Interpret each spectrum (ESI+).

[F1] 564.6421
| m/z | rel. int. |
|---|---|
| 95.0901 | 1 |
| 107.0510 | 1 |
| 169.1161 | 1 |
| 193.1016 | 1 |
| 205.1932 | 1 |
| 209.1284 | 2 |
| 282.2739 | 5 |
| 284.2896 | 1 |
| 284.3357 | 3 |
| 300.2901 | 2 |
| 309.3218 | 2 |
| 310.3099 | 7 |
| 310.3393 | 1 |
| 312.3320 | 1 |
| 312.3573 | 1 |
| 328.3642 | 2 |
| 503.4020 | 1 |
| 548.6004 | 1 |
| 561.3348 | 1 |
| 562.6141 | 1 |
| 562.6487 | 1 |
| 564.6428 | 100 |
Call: Ion formula probably C39H82N+. tR 545 s.

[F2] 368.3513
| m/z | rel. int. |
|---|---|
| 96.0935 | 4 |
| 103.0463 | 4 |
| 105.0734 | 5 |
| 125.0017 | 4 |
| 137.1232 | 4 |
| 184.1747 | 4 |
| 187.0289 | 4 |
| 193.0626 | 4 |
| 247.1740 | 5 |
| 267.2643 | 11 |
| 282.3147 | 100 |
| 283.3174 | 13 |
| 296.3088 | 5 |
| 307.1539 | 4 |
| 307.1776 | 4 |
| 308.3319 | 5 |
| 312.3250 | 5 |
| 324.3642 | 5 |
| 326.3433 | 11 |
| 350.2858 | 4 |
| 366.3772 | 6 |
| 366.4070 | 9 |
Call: Composition C23H46NO2+; not identified further. A better scan would help confirm this. tR 545 s.

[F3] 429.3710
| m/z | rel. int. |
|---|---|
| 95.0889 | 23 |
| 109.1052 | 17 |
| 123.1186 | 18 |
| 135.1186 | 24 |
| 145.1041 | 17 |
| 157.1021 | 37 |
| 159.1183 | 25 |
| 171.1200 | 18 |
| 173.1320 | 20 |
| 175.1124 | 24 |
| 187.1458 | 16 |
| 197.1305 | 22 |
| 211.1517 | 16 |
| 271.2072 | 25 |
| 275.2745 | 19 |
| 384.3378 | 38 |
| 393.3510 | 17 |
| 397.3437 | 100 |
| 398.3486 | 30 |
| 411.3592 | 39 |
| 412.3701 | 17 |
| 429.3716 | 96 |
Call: Composition C29H49O2+; not identified further. A better scan would help confirm this. tR 518 s.

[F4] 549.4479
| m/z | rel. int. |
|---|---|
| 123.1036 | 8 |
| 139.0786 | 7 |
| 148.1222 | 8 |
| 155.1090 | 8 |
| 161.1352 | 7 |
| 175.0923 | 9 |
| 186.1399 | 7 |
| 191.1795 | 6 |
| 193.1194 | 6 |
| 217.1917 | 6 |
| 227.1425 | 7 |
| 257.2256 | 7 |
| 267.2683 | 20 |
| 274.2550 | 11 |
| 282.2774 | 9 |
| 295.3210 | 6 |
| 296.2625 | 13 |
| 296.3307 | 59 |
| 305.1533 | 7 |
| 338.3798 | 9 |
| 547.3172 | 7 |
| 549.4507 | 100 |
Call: Composition C32H62NaO5+; not identified further. Another ion of the same compound would help confirm this. tR 522 s.

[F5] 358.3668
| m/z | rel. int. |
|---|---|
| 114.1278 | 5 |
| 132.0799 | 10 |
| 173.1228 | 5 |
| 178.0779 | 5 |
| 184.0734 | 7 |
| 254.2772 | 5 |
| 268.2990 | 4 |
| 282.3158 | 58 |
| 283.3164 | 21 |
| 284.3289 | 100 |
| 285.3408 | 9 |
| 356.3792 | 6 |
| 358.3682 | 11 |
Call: Composition C22H48NO2+; not identified further. A better scan would help confirm this. tR 547 s.

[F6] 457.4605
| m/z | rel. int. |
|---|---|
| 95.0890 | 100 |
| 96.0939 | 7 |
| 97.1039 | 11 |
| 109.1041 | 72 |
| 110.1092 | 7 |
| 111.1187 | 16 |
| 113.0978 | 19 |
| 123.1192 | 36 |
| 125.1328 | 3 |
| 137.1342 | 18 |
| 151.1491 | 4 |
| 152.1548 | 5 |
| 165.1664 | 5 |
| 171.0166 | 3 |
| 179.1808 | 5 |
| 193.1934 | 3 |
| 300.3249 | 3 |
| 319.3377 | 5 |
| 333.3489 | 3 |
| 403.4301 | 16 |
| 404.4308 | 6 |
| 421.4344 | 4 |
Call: Ion C29H61O3+, likely [M+H]+ of C29H60O3; structure open. Some main peaks are unassigned, so the spectrum may be mixed. tR 537 s.

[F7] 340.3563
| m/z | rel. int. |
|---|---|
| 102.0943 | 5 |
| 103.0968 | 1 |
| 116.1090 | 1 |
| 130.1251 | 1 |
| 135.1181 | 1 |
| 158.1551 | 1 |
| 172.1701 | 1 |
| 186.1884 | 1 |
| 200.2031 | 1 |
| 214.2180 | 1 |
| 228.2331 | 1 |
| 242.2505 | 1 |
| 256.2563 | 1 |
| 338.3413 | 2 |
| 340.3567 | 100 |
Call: Ion C22H46NO+, likely [M+H]+ of C22H45NO; structure open. tR 533 s.

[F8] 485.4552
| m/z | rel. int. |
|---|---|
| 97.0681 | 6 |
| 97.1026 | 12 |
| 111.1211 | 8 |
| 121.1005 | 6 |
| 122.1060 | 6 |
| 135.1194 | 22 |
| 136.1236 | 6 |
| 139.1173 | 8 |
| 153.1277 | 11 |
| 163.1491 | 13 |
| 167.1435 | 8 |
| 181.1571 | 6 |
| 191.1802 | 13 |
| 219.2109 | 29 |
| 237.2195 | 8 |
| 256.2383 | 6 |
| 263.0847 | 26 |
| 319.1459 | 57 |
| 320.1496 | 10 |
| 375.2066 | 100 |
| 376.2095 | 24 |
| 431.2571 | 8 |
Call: Ion C30H61O4+, likely [M+H]+ of C30H60O4; structure open. Some main peaks are unassigned, so the spectrum may be mixed. tR 517 s.

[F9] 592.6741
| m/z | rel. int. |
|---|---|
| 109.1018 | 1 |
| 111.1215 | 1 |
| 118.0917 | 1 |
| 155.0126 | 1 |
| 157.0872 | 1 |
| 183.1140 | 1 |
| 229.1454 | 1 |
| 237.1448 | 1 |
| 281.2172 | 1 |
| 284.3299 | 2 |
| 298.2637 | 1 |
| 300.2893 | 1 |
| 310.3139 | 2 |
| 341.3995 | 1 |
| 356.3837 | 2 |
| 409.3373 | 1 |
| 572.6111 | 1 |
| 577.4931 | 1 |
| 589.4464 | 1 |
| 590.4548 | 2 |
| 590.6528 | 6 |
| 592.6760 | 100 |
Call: Composition C41H86N+; not identified further. A better scan would help confirm this. tR 531 s.

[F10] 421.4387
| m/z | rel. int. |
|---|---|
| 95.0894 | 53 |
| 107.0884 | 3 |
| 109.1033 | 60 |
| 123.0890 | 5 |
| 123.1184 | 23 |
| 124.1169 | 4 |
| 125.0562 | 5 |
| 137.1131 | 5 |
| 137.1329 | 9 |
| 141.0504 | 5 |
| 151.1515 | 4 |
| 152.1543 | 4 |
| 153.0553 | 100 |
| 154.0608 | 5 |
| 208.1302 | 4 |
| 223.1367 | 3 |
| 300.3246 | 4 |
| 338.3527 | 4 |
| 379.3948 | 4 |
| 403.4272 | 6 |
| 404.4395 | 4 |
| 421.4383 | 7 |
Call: Ion formula probably C29H57O+. Another ion of the same compound would help confirm this. Some main peaks are unassigned, so the spectrum may be mixed. tR 539 s.

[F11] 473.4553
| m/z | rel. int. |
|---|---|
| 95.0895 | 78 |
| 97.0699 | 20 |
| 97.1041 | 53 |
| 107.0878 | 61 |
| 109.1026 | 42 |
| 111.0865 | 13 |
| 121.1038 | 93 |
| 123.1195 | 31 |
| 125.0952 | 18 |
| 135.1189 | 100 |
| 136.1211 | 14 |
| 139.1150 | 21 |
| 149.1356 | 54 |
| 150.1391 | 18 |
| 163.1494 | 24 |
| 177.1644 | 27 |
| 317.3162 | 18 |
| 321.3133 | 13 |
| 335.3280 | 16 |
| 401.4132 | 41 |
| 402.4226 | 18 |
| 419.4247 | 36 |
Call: Ion C29H61O4+, likely [M+H]+ of C29H60O4; structure open. Some main peaks are unassigned, so the spectrum may be mixed. tR 535 s.

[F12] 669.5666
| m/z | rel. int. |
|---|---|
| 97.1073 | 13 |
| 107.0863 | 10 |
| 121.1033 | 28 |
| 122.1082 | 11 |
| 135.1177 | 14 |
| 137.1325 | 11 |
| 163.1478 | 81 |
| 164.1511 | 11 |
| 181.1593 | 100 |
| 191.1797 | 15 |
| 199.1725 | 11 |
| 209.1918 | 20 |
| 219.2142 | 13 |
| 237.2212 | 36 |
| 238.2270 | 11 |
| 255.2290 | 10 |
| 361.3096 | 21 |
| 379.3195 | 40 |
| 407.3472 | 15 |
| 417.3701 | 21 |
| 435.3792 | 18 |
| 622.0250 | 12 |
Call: Low-mass fragments fit 137.1325 C10H17+, 135.1177 C10H15+, 107.0863 C8H11+. tR 549 s.

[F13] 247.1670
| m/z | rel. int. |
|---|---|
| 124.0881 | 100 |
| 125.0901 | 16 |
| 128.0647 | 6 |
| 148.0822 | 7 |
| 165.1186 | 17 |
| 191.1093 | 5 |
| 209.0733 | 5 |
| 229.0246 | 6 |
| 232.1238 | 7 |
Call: Composition C12H19N6+; not identified further. A better scan would help confirm this. tR 537 s.
Fragment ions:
- 124.0881: C6H10N3+

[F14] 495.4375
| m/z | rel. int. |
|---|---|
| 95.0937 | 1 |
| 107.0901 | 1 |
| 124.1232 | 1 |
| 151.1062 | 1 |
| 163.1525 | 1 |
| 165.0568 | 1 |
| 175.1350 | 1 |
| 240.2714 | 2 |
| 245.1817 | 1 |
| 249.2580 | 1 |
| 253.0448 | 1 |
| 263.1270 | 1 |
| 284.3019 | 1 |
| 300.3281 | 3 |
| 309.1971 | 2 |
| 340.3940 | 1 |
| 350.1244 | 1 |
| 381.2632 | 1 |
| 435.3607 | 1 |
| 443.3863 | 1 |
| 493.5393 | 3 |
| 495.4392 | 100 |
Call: Ion formula probably C29H60NaO4+. Another ion of the same compound would help confirm this. tR 534 s.

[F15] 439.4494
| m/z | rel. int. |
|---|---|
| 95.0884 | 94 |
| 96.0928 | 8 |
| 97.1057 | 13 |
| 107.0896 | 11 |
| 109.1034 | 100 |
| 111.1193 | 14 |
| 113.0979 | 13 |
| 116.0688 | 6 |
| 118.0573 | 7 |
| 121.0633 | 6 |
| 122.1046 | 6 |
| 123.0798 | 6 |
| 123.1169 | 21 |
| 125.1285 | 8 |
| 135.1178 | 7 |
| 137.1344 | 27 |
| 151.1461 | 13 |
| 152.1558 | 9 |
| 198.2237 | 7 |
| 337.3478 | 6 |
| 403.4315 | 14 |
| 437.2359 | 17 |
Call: Ion formula probably C29H59O2+. Some main peaks are unassigned, so the spectrum may be mixed. tR 538 s.

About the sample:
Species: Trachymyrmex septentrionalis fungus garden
Acquired on: maXis
Study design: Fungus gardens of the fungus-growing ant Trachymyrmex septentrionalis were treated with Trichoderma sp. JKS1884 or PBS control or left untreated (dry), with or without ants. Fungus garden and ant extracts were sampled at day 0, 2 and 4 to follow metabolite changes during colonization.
Sample: material: fungus garden; time: day 2; treatment: untreated (dry); extract: dichloromethane:methanol 2:1
Study: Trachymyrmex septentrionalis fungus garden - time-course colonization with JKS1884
Tags: Fungal garden, Ants, Trachymyrmex septentrionalis, Fungus-growing ants, Trichoderma sp.
